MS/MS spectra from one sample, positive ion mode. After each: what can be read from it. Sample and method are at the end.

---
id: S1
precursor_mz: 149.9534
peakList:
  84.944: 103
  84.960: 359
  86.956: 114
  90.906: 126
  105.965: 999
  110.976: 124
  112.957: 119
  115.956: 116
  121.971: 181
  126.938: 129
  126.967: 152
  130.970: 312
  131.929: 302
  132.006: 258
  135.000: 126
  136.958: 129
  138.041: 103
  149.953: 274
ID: Likely inorganic or metal-containing ion. Estimated probability 0.65. Observed at 2.8 min.

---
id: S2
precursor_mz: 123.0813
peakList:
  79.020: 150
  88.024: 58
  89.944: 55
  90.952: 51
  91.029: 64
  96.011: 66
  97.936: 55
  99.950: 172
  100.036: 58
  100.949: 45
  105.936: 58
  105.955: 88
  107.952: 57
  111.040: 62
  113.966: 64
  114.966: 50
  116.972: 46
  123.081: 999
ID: Ion formula probably C8H11O+. This spectrum alone may not be enough to confirm it. Observed at 2.8 min.

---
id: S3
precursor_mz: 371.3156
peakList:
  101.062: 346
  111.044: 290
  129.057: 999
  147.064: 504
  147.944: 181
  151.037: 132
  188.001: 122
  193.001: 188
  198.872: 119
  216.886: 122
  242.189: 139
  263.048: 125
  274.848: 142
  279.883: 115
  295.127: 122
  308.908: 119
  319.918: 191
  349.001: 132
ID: Ion formula probably C22H43O4+. Much of the strong signal is not assigned to this ion. Observed at 2.9 min.

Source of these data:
MS platform: maXis 4G
Run details: run type: blank
Data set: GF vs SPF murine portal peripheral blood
